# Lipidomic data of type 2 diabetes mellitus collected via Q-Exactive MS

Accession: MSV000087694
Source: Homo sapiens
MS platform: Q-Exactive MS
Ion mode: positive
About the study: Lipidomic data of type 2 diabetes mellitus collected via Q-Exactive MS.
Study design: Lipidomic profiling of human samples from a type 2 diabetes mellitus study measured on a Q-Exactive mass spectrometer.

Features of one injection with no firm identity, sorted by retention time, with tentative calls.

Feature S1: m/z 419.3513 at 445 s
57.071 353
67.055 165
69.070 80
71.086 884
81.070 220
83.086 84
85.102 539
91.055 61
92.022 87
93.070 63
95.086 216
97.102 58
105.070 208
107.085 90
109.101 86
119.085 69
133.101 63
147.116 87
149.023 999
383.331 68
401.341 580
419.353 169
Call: Likely formula C27H46O3 ([M+H]+, ion C27H47O3+). Likely class: Steroids and steroid derivatives. (p = 0.75).
Assigned peaks: 419.353 C27H47O3+ precursor | 383.331 C27H43O+ | 147.116 C11H15+ | 133.101 C10H13+ | 119.085 C9H11+ | 109.101 C8H13+ | 107.085 C8H11+ | 105.070 C8H9+ | 97.102 C7H13+ | 95.086 C7H11+ | 93.070 C7H9+ | 91.055 C7H7+ | 85.102 C6H13+ | 83.086 C6H11+ | 81.070 C6H9+ | 71.086 C5H11+ | 69.070 C5H9+ | 67.055 C5H7+ | 57.071 C4H9+
Possible structures for C27H46O3 [M+H]+ (probability): 7alpha,25-dihydroxycholesterol, CC(CCCC(C)(C)O)C1CCC2C3C(O)C=C4CC(O)CCC4(C)C3CCC12C: 25% | CC(C)CCCC(C)C1CCC2C3CC(=O)C4CC(O)C(O)CC4(C)C3CCC12C: 8% | CC(C)CCCC(C)C1CCC2C3CC4OC45C(O)C(O)CCC5(C)C3CCC12C: 7% | CC(C)CCCC(C)C1CCC2C3C(O)C=C4CC(O)C(O)CC4(C)C3CCC12C: 6% | CC(C)CCCC(C)C1CCC2C3CC(=O)C4C(O)C(O)CCC4(C)C3CCC12C: 5% | not listed: 49%

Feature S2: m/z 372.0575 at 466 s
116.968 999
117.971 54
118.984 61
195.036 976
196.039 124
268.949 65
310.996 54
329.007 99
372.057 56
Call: Tentative formulas, best first: C16H16FKN3O2S+ (score 0.45, explains 62%).

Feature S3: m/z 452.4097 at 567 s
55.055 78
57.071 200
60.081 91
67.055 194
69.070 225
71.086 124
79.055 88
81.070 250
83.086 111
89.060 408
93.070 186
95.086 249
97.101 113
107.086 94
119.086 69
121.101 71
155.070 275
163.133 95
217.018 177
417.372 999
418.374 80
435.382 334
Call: Likely formula C28H50O3 ([M+NH4]+, ion C28H54NO3+). (p = 0.84).
Assigned peaks: 163.133 C8H19O3+ | 155.070 C8H11O3+ | 121.101 C9H13+ | 119.086 C9H11+ | 107.086 C8H11+ | 97.101 C7H13+ | 95.086 C7H11+ | 93.070 C7H9+ | 83.086 C6H11+ | 81.070 C6H9+ | 79.055 C6H7+ | 71.086 C5H11+ | 69.070 C5H9+ | 67.055 C5H7+ | 57.071 C4H9+ | 55.055 C4H7+

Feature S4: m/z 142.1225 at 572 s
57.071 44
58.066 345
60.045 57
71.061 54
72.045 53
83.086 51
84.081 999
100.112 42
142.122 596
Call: Likely formula C8H15NO ([M+H]+, ion C8H16NO+). (p = 0.72).
Assigned peaks: 142.122 C8H16NO+ precursor | 100.112 C6H14N+ | 84.081 C5H10N+ | 83.086 C6H11+ | 72.045 C3H6NO+ | 60.045 C2H6NO+ | 58.066 C3H8N+ | 57.071 C4H9+

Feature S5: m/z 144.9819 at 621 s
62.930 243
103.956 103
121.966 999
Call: Reads as inorganic or metal-containing ion. (p = 0.80)

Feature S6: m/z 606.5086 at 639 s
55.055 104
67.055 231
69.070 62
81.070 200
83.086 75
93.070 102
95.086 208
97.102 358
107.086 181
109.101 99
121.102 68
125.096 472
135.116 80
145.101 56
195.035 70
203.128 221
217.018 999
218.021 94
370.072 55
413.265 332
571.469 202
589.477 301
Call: Tentative composition C37H68NO5+. (p = 0.68).
Assigned peaks: 203.128 C10H19O4+ | 145.101 C11H13+ | 125.096 C8H13O+ | 121.102 C9H13+ | 109.101 C8H13+ | 107.086 C8H11+ | 97.102 C7H13+ | 95.086 C7H11+ | 93.070 C7H9+ | 83.086 C6H11+ | 81.070 C6H9+ | 69.070 C5H9+ | 67.055 C5H7+ | 55.055 C4H7+

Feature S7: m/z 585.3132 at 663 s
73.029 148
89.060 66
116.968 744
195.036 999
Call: Low-mass fragments fit 89.060 C4H9O2+, 73.029 C3H5O2+.

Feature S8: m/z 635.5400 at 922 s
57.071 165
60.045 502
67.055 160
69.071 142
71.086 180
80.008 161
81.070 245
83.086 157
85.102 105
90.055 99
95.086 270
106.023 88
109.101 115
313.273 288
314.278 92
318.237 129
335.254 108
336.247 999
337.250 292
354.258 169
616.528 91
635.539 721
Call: Low-mass fragments fit 109.101 C8H13+, 95.086 C7H11+, 90.055 C3H8NO2+, 85.102 C6H13+, 83.086 C6H11+, 81.070 C6H9+, 71.086 C5H11+.

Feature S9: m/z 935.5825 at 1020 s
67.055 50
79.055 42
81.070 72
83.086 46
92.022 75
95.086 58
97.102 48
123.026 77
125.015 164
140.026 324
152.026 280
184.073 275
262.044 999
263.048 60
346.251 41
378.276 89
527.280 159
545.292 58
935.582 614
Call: Low-mass fragments fit 95.086 C7H11+, 81.070 C6H9+.

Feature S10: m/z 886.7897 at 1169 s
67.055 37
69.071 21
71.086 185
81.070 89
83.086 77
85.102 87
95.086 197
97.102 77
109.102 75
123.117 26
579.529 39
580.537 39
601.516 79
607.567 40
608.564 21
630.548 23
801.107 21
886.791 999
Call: Tentative composition C55H106NaO6+.

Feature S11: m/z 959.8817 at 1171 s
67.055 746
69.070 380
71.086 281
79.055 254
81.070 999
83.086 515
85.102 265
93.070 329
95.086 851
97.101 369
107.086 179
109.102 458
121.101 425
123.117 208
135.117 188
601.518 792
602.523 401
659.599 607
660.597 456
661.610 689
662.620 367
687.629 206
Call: Tentative composition C61H116NO6+.

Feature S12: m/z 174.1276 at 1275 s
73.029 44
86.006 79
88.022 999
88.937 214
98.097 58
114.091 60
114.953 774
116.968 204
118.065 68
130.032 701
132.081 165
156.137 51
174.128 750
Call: Tentative composition C12H16N+. This spectrum alone may not be enough to confirm it. Some main peaks are unassigned, so the spectrum may be mixed.

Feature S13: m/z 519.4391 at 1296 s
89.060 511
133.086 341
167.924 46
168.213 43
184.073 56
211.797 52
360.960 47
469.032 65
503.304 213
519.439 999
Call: Likely formula C31H60O4 ([M+Na]+, ion C31H60NaO4+). Likely class: Fatty Acyls. This ion alone may not settle the call. (p = 0.88)

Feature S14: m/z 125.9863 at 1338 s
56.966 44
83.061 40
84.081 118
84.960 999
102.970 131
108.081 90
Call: Reads as inorganic or metal-containing ion. (p = 0.80)

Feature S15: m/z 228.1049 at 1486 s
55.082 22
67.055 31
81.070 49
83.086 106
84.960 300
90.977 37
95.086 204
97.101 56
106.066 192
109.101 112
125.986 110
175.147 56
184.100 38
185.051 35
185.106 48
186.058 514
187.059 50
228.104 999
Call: Precursor loses C3H6 to 186.058. Low-mass fragments fit 109.101 C8H13+, 106.066 C7H8N+, 97.101 C7H13+, 95.086 C7H11+, 83.086 C6H11+, 81.070 C6H9+, 67.055 C5H7+.
